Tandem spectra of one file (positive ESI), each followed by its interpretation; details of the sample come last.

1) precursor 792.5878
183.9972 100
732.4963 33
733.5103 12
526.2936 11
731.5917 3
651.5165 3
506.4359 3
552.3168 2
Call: Best ion formula, uncertain: C46H83NO7P+. A better scan would help confirm this. Some main peaks are unassigned, so the spectrum may be mixed. Observed at 1192 s.

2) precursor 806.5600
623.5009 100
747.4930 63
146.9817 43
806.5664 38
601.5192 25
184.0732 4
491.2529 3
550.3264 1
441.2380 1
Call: Assigned ions: 747.4930 C41H73NaO8P+, 601.5192 C39H69O4+, 146.9817 C2H5NaO4P+. Probably PC 36:3, C44H82NO8P, as [M+Na]+. Estimated probability 0.83. Observed at 1167 s.

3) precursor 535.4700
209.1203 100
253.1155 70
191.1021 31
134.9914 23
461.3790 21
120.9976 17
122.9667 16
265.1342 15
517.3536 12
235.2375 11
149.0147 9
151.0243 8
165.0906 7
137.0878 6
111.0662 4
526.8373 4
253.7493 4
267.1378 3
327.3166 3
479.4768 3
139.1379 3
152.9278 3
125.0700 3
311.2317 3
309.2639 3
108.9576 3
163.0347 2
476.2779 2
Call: The ion is C34H63O4+. A better scan would help confirm this. Some main peaks are unassigned, so the spectrum may be mixed. Observed at 1079 s.

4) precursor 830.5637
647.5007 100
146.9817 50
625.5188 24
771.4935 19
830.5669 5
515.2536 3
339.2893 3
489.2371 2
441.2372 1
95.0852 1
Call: Precursor loses C3H9N to 771.4935. Ion C46H82NNaO8P+, likely [M+Na]+ of C46H82NO8P; structure open. Likely class: Glycerophospholipids. Estimated probability 0.78. Observed at 1129 s.

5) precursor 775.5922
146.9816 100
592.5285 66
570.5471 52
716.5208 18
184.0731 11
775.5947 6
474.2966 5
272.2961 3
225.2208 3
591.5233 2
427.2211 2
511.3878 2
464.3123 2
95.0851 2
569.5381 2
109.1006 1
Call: Precursor loses C3H9N to 716.5208. Best ion formula, uncertain: C42H84N2O8P+. A better scan would help confirm this. Estimated probability 0.76. Observed at 1165 s.

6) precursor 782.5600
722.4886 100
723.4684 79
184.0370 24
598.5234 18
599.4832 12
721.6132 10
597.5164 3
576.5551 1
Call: Best ion formula, uncertain: C42H82NNaO8P+. A better scan would help confirm this. Observed at 1144 s.

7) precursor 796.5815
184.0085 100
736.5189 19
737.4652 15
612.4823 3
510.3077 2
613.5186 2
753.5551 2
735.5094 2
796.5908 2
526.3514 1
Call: Best ion formula, uncertain: C45H83NO8P+. Observed at 1181 s.

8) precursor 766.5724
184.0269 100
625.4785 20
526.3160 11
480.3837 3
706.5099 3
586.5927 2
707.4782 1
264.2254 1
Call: Best ion formula, uncertain: C44H81NO7P+. A better scan would help confirm this. Observed at 1185 s.

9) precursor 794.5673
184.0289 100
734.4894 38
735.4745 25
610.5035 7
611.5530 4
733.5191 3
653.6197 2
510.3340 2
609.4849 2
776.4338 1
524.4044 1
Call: Best ion formula, uncertain: C45H81NO8P+. Likely class: Glycerophospholipids. A better scan would help confirm this. Estimated probability 0.79. Observed at 1084 s.

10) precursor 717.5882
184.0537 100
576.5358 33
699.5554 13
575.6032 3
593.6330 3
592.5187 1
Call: Best ion formula, uncertain: C40H82N2O6P+. Observed at 1159 s.

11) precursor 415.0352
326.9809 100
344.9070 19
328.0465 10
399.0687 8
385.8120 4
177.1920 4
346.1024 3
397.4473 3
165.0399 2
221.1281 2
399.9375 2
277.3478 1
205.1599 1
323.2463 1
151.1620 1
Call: Reads as inorganic or metal-containing ion. A better scan would help confirm this. Estimated probability 0.78. Observed at 1111 s.

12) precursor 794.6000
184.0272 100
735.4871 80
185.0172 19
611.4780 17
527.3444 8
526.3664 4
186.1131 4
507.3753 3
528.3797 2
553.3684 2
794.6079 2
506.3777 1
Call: The ion is C46H85NO7P+. Likely class: Glycerophospholipids. A better scan would help confirm this. Estimated probability 0.93. Observed at 1190 s.

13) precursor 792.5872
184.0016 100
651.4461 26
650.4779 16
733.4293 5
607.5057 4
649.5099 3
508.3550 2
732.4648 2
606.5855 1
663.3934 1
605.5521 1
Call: Best ion formula, uncertain: C46H83NO7P+. A better scan would help confirm this. Observed at 1130 s.

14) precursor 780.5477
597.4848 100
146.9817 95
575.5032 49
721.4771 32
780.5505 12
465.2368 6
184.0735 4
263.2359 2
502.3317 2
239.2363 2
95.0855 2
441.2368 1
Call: Precursor loses C3H9N to 721.4771. Assigned ions: 575.5032 C37H67O4+, 146.9817 C2H5NaO4P+. Ion C42H80NNaO8P+, likely [M+Na]+ of C42H80NO8P; structure open. Likely class: Glycerophospholipids. Estimated probability 0.83. Observed at 1143 s.

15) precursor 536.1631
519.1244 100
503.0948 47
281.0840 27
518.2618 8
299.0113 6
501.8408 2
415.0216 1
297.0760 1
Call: Reads as siloxane background ion. A better scan would help confirm this. Estimated probability 0.93. Observed at 1105 s.

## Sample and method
Species: Homo sapiens
Mass spectrometer: LTQ Velos ETD
Method: LC-MS/MS lipidomics positive mode
Clinical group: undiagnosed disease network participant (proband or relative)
Material: blood plasma
Dataset: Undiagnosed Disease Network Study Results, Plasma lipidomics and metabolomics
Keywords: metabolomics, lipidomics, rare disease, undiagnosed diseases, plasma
